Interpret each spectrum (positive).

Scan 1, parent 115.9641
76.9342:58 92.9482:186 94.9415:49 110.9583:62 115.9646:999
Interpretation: Reads as inorganic or metal-containing ion. Estimated probability 0.65. Elutes at 8.8 min.

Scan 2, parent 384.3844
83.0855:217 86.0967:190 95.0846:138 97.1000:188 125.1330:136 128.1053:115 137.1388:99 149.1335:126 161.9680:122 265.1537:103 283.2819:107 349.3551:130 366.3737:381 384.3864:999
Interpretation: Composition C24H50NO2+; not identified further. Elutes at 8.8 min.

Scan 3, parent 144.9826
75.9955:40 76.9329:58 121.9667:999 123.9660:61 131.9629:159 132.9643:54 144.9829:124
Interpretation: Reads as inorganic or metal-containing ion. Estimated probability 0.80. Elutes at 8.8 min.

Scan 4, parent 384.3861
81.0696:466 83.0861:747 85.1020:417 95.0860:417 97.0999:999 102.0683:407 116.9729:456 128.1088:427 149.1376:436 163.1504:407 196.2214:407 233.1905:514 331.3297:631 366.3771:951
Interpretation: Mass differences fit H2O to 366.3771. Fragments with one fitting formula: 95.0860 C7H11+, 85.1020 C6H13+, 83.0861 C6H11+, 81.0696 C6H9+. Elutes at 8.8 min.

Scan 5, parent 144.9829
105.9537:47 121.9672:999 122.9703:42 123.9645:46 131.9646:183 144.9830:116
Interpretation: Reads as inorganic or metal-containing ion. Estimated probability 0.80. Elutes at 8.8 min.

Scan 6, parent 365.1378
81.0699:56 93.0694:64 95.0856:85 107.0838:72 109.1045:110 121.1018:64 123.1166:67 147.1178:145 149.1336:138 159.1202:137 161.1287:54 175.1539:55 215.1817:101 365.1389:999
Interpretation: Best ion formula, uncertain: C20H22NaO5+. Elutes at 8.9 min.

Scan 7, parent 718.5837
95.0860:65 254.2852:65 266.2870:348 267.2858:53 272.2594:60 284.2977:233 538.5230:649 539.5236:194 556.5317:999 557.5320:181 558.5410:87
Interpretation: Tentatively the lipid HexCer 34:0;O3 (C40H79NO9, [M+H]+). Estimated probability 0.56. Elutes at 8.9 min.
Annotated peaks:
557.5320: C38H69O2+
556.5317: C34H70NO4+
538.5230: C34H68NO3+
272.2594: C16H34NO2+
254.2852: C17H36N+
95.0860: C7H11+

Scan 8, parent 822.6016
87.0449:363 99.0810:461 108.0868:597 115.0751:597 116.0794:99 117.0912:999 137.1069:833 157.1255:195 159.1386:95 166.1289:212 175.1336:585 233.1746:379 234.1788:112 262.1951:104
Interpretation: Fragments with one fitting formula: 137.1069 C8H13N2+, 99.0810 C6H11O+, 87.0449 C4H7O2+. Elutes at 8.9 min.

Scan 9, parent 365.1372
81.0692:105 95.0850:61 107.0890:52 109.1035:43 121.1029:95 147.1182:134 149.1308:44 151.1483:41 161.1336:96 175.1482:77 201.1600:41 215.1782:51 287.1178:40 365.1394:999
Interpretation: Best ion formula, uncertain: C20H22NaO5+. Elutes at 8.9 min.

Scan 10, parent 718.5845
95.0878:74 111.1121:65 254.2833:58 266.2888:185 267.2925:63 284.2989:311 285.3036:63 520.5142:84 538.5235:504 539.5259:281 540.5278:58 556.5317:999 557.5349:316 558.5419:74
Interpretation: Tentatively the lipid HexCer 34:0;O3 (C40H79NO9, [M+H]+). Estimated probability 0.56. Elutes at 8.9 min.
Annotated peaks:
556.5317: C34H70NO4+
538.5235: C34H68NO3+

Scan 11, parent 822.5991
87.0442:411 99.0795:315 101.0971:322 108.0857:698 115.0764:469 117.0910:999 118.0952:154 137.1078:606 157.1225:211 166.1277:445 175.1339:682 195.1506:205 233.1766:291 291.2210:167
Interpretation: Fragments with one fitting formula: 137.1078 C8H13N2+, 115.0764 C6H11O2+, 101.0971 C6H13O+, 87.0442 C4H7O2+. Elutes at 8.9 min.

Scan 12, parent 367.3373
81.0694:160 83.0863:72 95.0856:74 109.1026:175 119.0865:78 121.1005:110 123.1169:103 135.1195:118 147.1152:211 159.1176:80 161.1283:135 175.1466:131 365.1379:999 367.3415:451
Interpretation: Best ion formula, uncertain: C27H43+. Much of the strong signal is not assigned to this ion. Elutes at 8.9 min.

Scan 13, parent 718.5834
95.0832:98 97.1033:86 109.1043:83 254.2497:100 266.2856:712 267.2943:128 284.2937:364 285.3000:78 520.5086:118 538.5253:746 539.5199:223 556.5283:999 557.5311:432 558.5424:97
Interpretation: Composition C40H80NO9+; not identified further. This scan alone may not settle the call. Elutes at 8.9 min.

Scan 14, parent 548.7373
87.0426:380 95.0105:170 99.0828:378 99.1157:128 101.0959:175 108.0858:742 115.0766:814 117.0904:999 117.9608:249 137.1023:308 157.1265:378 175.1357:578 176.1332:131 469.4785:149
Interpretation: Fragments with one fitting formula: 115.0766 C6H11O2+. Elutes at 8.9 min.

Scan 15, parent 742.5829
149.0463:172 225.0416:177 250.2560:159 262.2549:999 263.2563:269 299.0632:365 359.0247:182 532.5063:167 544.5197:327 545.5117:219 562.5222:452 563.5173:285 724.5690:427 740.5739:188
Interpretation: Composition C42H80NO9+; not identified further. This scan alone may not settle the call. Elutes at 8.9 min.

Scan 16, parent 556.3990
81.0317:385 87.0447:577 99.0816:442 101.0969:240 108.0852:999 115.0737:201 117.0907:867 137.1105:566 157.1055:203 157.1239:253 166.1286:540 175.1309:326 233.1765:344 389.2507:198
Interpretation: Fragments with one fitting formula: 101.0969 C6H13O+, 99.0816 C6H11O+, 87.0447 C4H7O2+. Elutes at 8.9 min.

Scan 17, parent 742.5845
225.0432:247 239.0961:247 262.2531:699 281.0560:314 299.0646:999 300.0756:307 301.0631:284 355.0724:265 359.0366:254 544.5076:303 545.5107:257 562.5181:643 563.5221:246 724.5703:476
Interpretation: Composition C42H80NO9+; not identified further. Elutes at 9.0 min.

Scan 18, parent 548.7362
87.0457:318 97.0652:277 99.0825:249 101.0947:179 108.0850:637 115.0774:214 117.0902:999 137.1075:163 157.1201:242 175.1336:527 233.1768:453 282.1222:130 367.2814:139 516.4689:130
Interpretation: Fragments with one fitting formula: 137.1075 C8H13N2+. Elutes at 9.0 min.

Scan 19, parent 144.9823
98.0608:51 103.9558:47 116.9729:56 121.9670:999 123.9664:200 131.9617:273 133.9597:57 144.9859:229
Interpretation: Reads as inorganic or metal-containing ion. Estimated probability 0.80. Elutes at 9.0 min.

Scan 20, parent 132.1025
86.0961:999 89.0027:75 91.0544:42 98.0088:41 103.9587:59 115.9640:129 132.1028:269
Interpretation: [M+H]+ of C6H13NO2; a weak lead is Leucine, CC(C)CC(N)C(=O)O or something close to it. Likely class: Carboxylic acids and derivatives. Estimated probability 0.51. Elutes at 9.0 min.
Annotated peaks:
132.1028: C6H14NO2+ precursor
86.0961: C5H12N+ loss of CH2O2
Candidates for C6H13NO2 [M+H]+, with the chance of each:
51% Leucine, CC(C)CC(N)C(=O)O
7% Isoleucine, CCC(C)C(N)C(=O)O
42% other

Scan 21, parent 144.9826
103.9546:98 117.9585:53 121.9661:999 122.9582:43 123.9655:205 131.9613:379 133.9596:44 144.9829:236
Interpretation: Reads as inorganic or metal-containing ion. Estimated probability 0.80. Elutes at 9.0 min.

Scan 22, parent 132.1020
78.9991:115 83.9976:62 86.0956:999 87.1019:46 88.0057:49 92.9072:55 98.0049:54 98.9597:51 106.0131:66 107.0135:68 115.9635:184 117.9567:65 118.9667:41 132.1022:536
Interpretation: Composition C6H14NO2+; not identified further. Elutes at 9.0 min.

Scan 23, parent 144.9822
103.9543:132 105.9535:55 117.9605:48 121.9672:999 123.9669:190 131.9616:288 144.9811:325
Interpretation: Reads as inorganic or metal-containing ion. Estimated probability 0.80. Elutes at 9.0 min.

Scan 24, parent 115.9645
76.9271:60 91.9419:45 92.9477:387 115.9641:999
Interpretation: Reads as inorganic or metal-containing ion. This scan alone may not settle the call. Estimated probability 0.78. Elutes at 9.0 min.

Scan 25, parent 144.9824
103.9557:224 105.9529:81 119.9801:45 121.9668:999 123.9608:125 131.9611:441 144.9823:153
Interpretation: Reads as inorganic or metal-containing ion. Estimated probability 0.80. Elutes at 9.0 min.

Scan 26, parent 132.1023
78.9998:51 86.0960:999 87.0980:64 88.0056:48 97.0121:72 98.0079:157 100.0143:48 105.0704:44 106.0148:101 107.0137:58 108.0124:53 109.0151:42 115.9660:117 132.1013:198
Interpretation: Likely formula C6H13NO2 ([M+H]+, ion C6H14NO2+). Likely class: Carboxylic acids and derivatives. This scan alone may not settle the call. Estimated probability 0.93. Elutes at 9.0 min.
Annotated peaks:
132.1013: C6H14NO2+ precursor
86.0960: C5H12N+ loss of CH2O2
Candidates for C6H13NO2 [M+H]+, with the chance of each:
47% Leucine, CC(C)CC(N)C(=O)O
6% Isoleucine, CCC(C)C(N)C(=O)O
47% other

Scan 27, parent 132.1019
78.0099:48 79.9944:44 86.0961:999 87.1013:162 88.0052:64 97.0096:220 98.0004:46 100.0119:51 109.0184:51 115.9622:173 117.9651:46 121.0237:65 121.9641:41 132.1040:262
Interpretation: [M+H]+ of C6H13NO2; a weak lead is Leucine, CC(C)CC(N)C(=O)O or something close to it. Estimated probability 0.51. Elutes at 9.0 min.
Annotated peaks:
86.0961: C5H12N+ loss of CH2O2
Candidates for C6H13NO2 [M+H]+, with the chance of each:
51% Leucine, CC(C)CC(N)C(=O)O
7% Isoleucine, CCC(C)C(N)C(=O)O
42% other

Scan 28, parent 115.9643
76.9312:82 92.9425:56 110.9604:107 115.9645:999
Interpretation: Reads as inorganic or metal-containing ion. This scan alone may not settle the call. Estimated probability 0.78. Elutes at 9.0 min.

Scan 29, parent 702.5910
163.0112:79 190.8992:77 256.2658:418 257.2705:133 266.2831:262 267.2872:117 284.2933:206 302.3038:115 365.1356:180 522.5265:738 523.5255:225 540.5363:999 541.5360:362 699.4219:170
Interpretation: Probably HexCer 34:0;O2, C40H79NO8, as [M+H]+. Estimated probability 0.75. Elutes at 9.1 min.
Annotated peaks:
541.5360: C38H69O+
540.5363: C34H70NO3+
523.5255: C38H67+
522.5265: C34H68NO2+
256.2658: C16H34NO+

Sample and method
Organism or sample type: Homo sapiens
Mass spectrometer: maXis
Study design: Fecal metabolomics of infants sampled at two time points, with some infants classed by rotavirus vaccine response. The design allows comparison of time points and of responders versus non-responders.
Recent antibiotic use: Never
Clinical group: rotavirus vaccine responder
Material: stool
Extract: ethanol extraction
Title: CMI - UVA Fecal Metabolomics 10.11.2018
